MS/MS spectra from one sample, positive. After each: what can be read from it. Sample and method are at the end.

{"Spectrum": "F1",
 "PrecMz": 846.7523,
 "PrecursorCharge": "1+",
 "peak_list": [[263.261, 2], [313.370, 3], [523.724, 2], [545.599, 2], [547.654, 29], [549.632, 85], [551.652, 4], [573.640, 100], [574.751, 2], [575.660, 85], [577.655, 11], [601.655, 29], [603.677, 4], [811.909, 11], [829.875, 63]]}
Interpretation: Tentative composition C53H100NO6+. Observed at 69.9 min.

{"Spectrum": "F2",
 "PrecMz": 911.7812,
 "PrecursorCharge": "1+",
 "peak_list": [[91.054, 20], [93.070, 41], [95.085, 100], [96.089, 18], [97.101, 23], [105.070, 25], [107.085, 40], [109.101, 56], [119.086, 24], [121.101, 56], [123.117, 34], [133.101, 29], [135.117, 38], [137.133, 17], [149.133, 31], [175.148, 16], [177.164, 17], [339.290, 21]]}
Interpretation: Tentative composition C57H103N2O6+. This ion alone may not settle the call. (p = 0.61). Observed at 69.7 min.
Annotated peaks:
- 91.054 C7H7+
- 93.070 C7H9+
- 95.085 C7H11+
- 97.101 C7H13+
- 105.070 C8H9+
- 107.085 C8H11+
- 109.101 C8H13+
- 119.086 C9H11+
- 121.101 C9H13+
- 123.117 C9H15+
- 133.101 C10H13+
- 135.117 C10H15+
- 137.133 C10H17+
- 149.133 C11H17+
- 175.148 C13H19+
- 177.164 C13H21+
- 339.290 C21H39O3+

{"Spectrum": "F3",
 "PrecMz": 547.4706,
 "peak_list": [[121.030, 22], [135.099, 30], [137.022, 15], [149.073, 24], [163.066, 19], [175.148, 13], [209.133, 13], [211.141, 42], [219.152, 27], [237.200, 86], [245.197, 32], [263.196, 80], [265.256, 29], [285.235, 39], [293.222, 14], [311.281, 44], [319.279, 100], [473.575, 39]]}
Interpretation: Composition C35H63O4+; not identified further. This scan alone may not settle the call. Much of the strong signal is not assigned to this ion. Observed at 69.7 min.

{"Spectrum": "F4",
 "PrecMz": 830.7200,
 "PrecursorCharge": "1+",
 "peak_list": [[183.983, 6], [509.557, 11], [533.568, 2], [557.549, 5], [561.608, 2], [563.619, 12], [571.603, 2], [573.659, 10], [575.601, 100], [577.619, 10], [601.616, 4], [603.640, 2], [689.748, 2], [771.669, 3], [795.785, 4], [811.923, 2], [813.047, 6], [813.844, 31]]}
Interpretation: Tentative composition C52H96NO6+. (p = 0.55). Observed at 69.0 min.
Annotated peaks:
- 557.549 C35H73O4+

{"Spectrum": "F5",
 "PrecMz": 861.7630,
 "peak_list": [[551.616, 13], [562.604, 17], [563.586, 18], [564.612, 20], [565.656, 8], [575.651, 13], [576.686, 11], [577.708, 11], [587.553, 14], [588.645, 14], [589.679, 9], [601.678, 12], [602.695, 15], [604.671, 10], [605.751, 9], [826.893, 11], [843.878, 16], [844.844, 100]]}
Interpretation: Tentative composition C53H101N2O6+. This ion alone may not settle the call. Observed at 69.6 min.

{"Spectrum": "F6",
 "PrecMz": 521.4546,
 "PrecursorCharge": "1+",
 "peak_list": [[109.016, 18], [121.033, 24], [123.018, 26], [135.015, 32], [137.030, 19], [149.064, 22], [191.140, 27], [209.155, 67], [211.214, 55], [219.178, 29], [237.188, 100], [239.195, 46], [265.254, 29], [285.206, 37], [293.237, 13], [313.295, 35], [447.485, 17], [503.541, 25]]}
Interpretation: Composition C33H61O4+; not identified further. This scan alone may not settle the call. Much of the strong signal is not assigned to this ion. Observed at 68.7 min.

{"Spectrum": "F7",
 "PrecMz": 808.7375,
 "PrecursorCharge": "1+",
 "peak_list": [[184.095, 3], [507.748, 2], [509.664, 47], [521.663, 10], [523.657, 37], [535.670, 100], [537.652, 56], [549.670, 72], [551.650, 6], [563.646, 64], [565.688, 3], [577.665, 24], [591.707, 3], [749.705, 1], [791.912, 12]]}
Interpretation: Tentative composition C50H98NO6+. Observed at 70.0 min.

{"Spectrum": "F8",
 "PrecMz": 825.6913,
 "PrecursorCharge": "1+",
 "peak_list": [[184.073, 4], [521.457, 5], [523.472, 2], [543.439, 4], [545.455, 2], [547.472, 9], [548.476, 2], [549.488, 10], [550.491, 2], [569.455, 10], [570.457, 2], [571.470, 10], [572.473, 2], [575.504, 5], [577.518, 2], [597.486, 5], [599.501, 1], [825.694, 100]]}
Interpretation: No confident match or formula. Observed at 69.6 min.

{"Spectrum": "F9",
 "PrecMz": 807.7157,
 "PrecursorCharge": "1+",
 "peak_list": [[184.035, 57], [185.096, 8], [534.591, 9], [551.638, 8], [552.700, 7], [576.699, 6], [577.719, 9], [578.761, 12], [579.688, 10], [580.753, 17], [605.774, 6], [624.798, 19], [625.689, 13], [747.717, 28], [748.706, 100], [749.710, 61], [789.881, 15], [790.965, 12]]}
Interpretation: Tentative composition C49H95N2O6+. This ion alone may not settle the call. Observed at 68.7 min.

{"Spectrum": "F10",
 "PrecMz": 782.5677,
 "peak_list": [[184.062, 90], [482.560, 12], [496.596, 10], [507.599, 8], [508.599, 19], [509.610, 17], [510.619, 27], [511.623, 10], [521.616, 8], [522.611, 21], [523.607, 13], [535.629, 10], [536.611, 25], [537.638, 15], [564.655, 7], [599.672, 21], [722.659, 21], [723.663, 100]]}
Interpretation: Tentative composition C44H81NO8P+. Much of the strong signal is not assigned to this ion. Observed at 69.1 min.

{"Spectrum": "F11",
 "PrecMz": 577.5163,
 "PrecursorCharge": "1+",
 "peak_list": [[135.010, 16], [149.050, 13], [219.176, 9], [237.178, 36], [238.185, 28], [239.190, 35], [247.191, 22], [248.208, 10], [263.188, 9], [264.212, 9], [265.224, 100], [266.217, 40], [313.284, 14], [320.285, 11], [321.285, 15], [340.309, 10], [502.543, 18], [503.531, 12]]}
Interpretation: Composition C37H69O4+; not identified further. This scan alone may not settle the call. Much of the strong signal is not assigned to this ion. Observed at 69.6 min.

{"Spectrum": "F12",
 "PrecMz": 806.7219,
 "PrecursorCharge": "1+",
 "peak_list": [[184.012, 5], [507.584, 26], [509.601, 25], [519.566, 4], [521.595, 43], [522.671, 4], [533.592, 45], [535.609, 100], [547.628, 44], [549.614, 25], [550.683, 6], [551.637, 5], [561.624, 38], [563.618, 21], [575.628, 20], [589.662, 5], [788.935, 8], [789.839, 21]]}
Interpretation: Tentative composition C50H96NO6+. Observed at 69.2 min.

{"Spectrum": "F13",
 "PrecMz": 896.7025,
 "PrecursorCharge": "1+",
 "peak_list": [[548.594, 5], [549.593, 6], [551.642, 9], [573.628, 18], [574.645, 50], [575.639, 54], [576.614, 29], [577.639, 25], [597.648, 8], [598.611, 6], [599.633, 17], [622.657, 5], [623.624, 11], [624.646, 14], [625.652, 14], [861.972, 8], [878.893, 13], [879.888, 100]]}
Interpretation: Tentative composition C52H99NO8P+. This scan alone may not settle the call. Observed at 69.0 min.

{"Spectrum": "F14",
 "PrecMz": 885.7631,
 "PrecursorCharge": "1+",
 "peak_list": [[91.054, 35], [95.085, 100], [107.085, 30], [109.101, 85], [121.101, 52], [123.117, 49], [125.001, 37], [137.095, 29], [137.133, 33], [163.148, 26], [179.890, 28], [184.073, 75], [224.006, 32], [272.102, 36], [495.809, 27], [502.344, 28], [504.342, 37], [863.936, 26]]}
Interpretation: Low-mass fragments fit 163.148 C12H19+, 137.133 C10H17+, 123.117 C9H15+, 121.101 C9H13+, 109.101 C8H13+, 107.085 C8H11+, 95.085 C7H11+, 91.054 C7H7+. Observed at 69.0 min.

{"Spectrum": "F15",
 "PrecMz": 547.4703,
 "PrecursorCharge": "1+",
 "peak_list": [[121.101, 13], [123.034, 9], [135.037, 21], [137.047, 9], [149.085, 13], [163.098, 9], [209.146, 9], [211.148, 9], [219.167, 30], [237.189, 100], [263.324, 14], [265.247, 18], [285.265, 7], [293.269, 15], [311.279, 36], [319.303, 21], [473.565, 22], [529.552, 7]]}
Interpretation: Tentative composition C35H63O4+. Much of the strong signal is not assigned to this ion. Observed at 68.7 min.

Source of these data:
Organism: Papio anubis
Instrument: LTQ Orbitrap Velos (Thermo Scientific)
This injection: material: fetal cardiac tissue
Data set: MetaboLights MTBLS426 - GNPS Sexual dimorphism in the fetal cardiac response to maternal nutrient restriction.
